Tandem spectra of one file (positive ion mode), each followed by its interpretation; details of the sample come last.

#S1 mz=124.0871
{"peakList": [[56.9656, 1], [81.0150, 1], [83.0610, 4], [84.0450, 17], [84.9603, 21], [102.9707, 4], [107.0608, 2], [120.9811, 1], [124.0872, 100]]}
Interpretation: Tentative composition C6H10N3+. This scan alone may not settle the call. RT 320 s.

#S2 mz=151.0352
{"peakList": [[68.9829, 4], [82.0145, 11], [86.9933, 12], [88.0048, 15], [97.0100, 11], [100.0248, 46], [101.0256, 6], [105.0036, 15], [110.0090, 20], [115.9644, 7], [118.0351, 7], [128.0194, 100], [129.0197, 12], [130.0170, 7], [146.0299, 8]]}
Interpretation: Reads as magnesium adduct ion (MgC5H7N2O2+). RT 322 s.

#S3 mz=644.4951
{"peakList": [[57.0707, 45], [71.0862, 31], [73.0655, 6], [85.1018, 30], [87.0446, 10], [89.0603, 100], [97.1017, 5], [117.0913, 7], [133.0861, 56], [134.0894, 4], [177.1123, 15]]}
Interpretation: Tentatively CCCCCCCCCCCCOCCOCCOCCOCCOCCOCCOCCOCCOCCOCCO or a related isomer (C32H66O11, [M+NH4]+). Likely class: Organooxygen compounds. RT 336 s.
Ranked candidates for C32H66O11 [M+NH4]+: 0.54 CCCCCCCCCCCCOCCOCCOCCOCCOCCOCCOCCOCCOCCOCCO | 0.46 not listed
Annotated peaks: 57.0707 C4H9+ | 71.0862 C5H11+ | 73.0655 C4H9O+ | 85.1018 C6H13+ | 87.0446 C4H7O2+ | 89.0603 C4H9O2+ | 97.1017 C7H13+ | 117.0913 C6H13O2+ | 133.0861 C6H13O3+ | 177.1123 C8H17O4+

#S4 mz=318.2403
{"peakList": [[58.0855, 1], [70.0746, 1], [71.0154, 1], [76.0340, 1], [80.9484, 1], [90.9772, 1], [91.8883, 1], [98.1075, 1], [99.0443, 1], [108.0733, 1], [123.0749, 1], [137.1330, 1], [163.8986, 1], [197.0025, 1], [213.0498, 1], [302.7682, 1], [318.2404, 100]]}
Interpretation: Ion formula C18H33NNaO2+; adduct and structure open. Another ion of the same compound would help confirm this. RT 330 s.

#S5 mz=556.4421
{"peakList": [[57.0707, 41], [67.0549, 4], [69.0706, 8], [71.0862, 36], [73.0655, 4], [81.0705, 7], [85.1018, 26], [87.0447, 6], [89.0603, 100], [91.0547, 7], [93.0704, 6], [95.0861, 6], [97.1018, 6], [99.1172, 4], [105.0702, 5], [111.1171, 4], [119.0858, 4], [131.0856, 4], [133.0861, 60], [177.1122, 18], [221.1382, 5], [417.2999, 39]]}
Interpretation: Tentatively Octaethylene glycol monododecyl ether, CCCCCCCCCCCCOCCOCCOCCOCCOCCOCCOCCOCCO or a related isomer (C28H58O9, [M+NH4]+). Likely class: Organooxygen compounds. RT 338 s.
Ranked candidates for C28H58O9 [M+NH4]+: 0.42 Octaethylene glycol monododecyl ether, CCCCCCCCCCCCOCCOCCOCCOCCOCCOCCOCCOCCO | 0.58 not listed
Annotated peaks: 57.0707 C4H9+ | 67.0549 C5H7+ | 69.0706 C5H9+ | 71.0862 C5H11+ | 73.0655 C4H9O+ | 81.0705 C6H9+ | 85.1018 C6H13+ | 87.0447 C4H7O2+ | 89.0603 C4H9O2+ | 91.0547 C7H7+ | 93.0704 C7H9+ | 95.0861 C7H11+ | 97.1018 C7H13+ | 99.1172 C7H15+ | 105.0702 C8H9+ | 111.1171 C8H15+ | 119.0858 C9H11+ | 131.0856 C10H11+ | 133.0861 C6H13O3+ | 177.1122 C8H17O4+ | 221.1382 C10H21O5+

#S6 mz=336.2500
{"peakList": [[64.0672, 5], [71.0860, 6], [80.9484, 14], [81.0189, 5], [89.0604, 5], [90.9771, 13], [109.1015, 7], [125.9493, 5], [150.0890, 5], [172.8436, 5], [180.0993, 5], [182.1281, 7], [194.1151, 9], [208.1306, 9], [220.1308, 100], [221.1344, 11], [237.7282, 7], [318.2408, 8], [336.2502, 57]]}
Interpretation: Likely formula C18H35NO3 ([M+Na]+, ion C18H35NNaO3+). This scan alone may not settle the call. RT 318 s.
Annotated peaks: 71.0860 C5H11+ | 109.1015 C8H13+ | 150.0890 C7H13NNaO+ | 180.0993 C8H15NNaO2+ | 194.1151 C9H17NNaO2+ | 208.1306 C10H19NNaO2+ | 220.1308 C11H19NNaO2+ | 318.2408 C18H33NNaO2+ (loss of H2O) | 336.2502 C18H35NNaO3+ (precursor)

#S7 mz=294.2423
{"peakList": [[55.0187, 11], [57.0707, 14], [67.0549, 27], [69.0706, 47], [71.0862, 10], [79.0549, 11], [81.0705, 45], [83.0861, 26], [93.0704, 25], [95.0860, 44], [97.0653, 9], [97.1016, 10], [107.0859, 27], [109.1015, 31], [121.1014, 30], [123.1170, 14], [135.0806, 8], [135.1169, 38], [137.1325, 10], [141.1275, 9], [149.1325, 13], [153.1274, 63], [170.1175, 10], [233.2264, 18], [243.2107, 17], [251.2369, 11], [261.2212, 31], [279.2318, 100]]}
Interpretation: Tentative composition C18H32NO2+. RT 324 s.
Annotated peaks: 55.0187 C3H3O+ | 57.0707 C4H9+ | 67.0549 C5H7+ | 69.0706 C5H9+ | 71.0862 C5H11+ | 79.0549 C6H7+ | 81.0705 C6H9+ | 83.0861 C6H11+ | 93.0704 C7H9+ | 95.0860 C7H11+ | 97.0653 C6H9O+ | 97.1016 C7H13+ | 107.0859 C8H11+ | 109.1015 C8H13+ | 121.1014 C9H13+ | 123.1170 C9H15+ | 135.0806 C9H11O+ | 135.1169 C10H15+ | 137.1325 C10H17+ | 141.1275 C9H17O+ | 149.1325 C11H17+ | 153.1274 C10H17O+ | 170.1175 C9H16NO2+ | 233.2264 C17H29+ (loss of CH3NO2) | 251.2369 C17H31O+ (loss of HNCO)

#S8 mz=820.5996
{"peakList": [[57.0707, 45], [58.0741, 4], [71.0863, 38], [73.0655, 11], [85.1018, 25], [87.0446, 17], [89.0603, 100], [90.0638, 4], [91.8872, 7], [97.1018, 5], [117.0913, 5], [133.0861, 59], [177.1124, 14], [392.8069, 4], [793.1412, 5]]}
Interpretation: Likely formula C40H82O15 ([M+NH4]+, ion C40H86NO15+). RT 337 s.
Ranked candidates for C40H82O15 [M+NH4]+: 0.30 CCCCCCCCCCCCOCCOCCOCCOCCOCCOCCOCCOCCOCCOCCOCCOCCOCCOCCO | 0.70 not listed
Annotated peaks: 57.0707 C4H9+ | 71.0863 C5H11+ | 73.0655 C4H9O+ | 85.1018 C6H13+ | 87.0446 C4H7O2+ | 89.0603 C4H9O2+ | 97.1018 C7H13+ | 117.0913 C6H13O2+ | 133.0861 C6H13O3+ | 177.1124 C8H17O4+

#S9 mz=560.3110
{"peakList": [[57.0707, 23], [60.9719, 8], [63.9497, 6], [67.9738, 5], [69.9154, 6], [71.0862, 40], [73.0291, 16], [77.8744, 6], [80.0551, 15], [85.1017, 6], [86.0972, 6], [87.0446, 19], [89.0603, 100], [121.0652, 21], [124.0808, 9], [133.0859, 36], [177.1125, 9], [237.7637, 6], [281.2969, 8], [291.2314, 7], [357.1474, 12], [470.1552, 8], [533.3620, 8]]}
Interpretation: Likely the lipid LPC 18:1 (C26H52NO7P, [M+K]+). This scan alone may not settle the call. RT 322 s.
Annotated peaks: 57.0707 C4H9+ | 71.0862 C5H11+ | 73.0291 C3H5O2+ | 85.1017 C6H13+ | 86.0972 C5H12N+ | 87.0446 C4H7O2+ | 121.0652 C8H9O+

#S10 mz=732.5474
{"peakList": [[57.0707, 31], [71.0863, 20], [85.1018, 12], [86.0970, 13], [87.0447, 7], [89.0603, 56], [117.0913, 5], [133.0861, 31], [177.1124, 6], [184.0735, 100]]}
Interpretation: Fragments with one fitting formula: 133.0861 C6H13O3+, 89.0603 C4H9O2+, 87.0447 C4H7O2+, 86.0970 C5H12N+, 85.1018 C6H13+. Commonly read as 133.0861 (polyethylene glycol unit), 89.0603 (polyethylene glycol unit), though other structures fit. RT 334 s.

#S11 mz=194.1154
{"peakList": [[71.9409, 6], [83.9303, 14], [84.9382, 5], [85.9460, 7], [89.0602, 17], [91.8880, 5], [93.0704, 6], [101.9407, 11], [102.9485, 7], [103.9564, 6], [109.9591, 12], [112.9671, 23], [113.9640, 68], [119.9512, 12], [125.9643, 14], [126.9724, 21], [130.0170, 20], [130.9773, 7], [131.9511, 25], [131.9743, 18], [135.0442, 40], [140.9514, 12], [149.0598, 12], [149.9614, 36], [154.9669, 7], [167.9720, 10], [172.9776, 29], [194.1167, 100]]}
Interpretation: Likely inorganic or metal-containing ion. This scan alone may not settle the call. RT 334 s.

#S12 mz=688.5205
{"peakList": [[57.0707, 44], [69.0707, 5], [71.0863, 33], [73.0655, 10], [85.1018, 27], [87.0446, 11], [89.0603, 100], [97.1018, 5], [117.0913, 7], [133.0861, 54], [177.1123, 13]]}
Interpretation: Tentatively CCCCCCCCCCCCOCCOCCOCCOCCOCCOCCOCCOCCOCCOCCOCCO or a related isomer (C34H70O12, [M+NH4]+). Likely class: Organooxygen compounds. RT 338 s.
Ranked candidates for C34H70O12 [M+NH4]+: 0.57 CCCCCCCCCCCCOCCOCCOCCOCCOCCOCCOCCOCCOCCOCCOCCO | 0.43 not listed
Annotated peaks: 57.0707 C4H9+ | 69.0707 C5H9+ | 71.0863 C5H11+ | 73.0655 C4H9O+ | 85.1018 C6H13+ | 87.0446 C4H7O2+ | 89.0603 C4H9O2+ | 97.1018 C7H13+ | 117.0913 C6H13O2+ | 133.0861 C6H13O3+ | 177.1123 C8H17O4+

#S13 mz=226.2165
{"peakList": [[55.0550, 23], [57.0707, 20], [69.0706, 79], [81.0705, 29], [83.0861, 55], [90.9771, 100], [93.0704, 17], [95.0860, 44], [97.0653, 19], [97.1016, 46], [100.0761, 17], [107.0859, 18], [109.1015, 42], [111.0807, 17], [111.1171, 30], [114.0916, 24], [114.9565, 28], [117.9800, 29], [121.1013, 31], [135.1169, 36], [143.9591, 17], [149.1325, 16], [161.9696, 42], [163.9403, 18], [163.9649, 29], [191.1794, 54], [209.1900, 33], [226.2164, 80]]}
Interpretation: Ion formula C14H28NO+; adduct and structure open. RT 322 s.
Annotated peaks: 55.0550 C4H7+ | 57.0707 C4H9+ | 69.0706 C5H9+ | 81.0705 C6H9+ | 83.0861 C6H11+ | 93.0704 C7H9+ | 95.0860 C7H11+ | 97.0653 C6H9O+ | 97.1016 C7H13+ | 100.0761 C5H10NO+ | 107.0859 C8H11+ | 109.1015 C8H13+ | 111.0807 C7H11O+ | 111.1171 C8H15+ | 114.0916 C6H12NO+ | 121.1013 C9H13+ | 149.1325 C11H17+ (loss of C3H11NO) | 191.1794 C14H23+ (loss of H2O + NH3) | 209.1900 C14H25O+ (loss of NH3) | 226.2164 C14H28NO+ (precursor)

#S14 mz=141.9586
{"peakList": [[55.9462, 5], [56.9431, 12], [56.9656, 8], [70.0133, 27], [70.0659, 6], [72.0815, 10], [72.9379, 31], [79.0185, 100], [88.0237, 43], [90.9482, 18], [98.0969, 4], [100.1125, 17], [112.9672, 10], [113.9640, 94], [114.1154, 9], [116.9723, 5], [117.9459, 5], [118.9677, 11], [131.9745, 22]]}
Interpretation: Reads as iron adduct ion (FeC3H4NO2+). This scan alone may not settle the call. RT 338 s.

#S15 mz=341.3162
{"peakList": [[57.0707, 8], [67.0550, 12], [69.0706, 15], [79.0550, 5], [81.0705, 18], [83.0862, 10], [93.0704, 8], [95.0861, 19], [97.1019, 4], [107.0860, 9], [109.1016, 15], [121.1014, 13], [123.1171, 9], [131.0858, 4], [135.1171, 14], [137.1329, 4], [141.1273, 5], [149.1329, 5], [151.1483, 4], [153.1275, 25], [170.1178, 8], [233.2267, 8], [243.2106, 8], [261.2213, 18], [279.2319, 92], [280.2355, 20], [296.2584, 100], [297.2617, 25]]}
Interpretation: Tentative composition C20H41N2O2+. This scan alone may not settle the call. RT 325 s.
Ranked candidates for C20H40N2O2 [M+H]+: 0.20 CC(C)CCC(CC(=O)NCCCN(C)C)C1CCOC(C)(C)C1 | 0.80 not listed
Annotated peaks: 57.0707 C4H9+ | 67.0550 C5H7+ | 69.0706 C5H9+ | 79.0550 C6H7+ | 81.0705 C6H9+ | 83.0862 C6H11+ | 93.0704 C7H9+ | 95.0861 C7H11+ | 97.1019 C7H13+ | 107.0860 C8H11+ | 109.1016 C8H13+ | 121.1014 C9H13+ | 123.1171 C9H15+ | 131.0858 C10H11+ | 135.1171 C10H15+ | 137.1329 C10H17+ | 141.1273 C9H17O+ | 149.1329 C11H17+ | 151.1483 C11H19+ | 153.1275 C10H17O+ | 170.1178 C9H16NO2+ | 233.2267 C17H29+ | 296.2584 C18H34NO2+ (loss of C2H7N)

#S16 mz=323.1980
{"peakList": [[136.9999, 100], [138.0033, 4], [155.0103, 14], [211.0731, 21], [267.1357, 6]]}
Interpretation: [M+H]+ of C15H31O5P, probably butyl 3-dibutoxyphosphorylpropanoate, CCCCOC(=O)CCP(=O)(OCCCC)OCCCC. Likely class: Organic phosphonic acids and derivatives. RT 320 s.
Ranked candidates for C15H31O5P [M+H]+: 0.72 butyl 3-dibutoxyphosphorylpropanoate, CCCCOC(=O)CCP(=O)(OCCCC)OCCCC | 0.28 not listed
Annotated peaks: 136.9999 C3H6O4P+ | 155.0103 C3H8O5P+ | 211.0731 C7H16O5P+ | 267.1357 C11H24O5P+ (loss of C4H8)

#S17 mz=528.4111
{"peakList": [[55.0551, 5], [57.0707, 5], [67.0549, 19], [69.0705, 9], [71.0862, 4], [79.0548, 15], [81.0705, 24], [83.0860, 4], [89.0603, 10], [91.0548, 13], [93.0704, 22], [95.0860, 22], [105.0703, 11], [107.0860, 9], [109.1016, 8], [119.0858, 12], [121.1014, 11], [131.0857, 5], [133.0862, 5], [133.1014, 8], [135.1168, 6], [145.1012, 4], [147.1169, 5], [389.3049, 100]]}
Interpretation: Tentative composition C26H58NO9+. This scan alone may not settle the call. RT 322 s.
Annotated peaks: 55.0551 C4H7+ | 57.0707 C4H9+ | 67.0549 C5H7+ | 69.0705 C5H9+ | 71.0862 C5H11+ | 79.0548 C6H7+ | 81.0705 C6H9+ | 83.0860 C6H11+ | 89.0603 C4H9O2+ | 91.0548 C7H7+ | 93.0704 C7H9+ | 95.0860 C7H11+ | 105.0703 C8H9+ | 107.0860 C8H11+ | 109.1016 C8H13+ | 119.0858 C9H11+ | 121.1014 C9H13+ | 131.0857 C10H11+ | 133.0862 C6H13O3+ | 133.1014 C10H13+ | 135.1168 C10H15+ | 145.1012 C11H13+ | 147.1169 C11H15+

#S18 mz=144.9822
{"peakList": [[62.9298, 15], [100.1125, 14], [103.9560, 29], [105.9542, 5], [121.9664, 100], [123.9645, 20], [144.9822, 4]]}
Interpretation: Likely inorganic or metal-containing ion. RT 319 s.

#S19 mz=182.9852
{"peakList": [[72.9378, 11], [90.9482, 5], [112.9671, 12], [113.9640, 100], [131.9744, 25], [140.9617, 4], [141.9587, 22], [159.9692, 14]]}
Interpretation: Likely inorganic or metal-containing ion. RT 329 s.

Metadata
Organism: Homo sapiens
MS platform: Q Exactive
Study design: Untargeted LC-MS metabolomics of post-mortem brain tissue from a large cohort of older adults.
Material: brain tissue
Title: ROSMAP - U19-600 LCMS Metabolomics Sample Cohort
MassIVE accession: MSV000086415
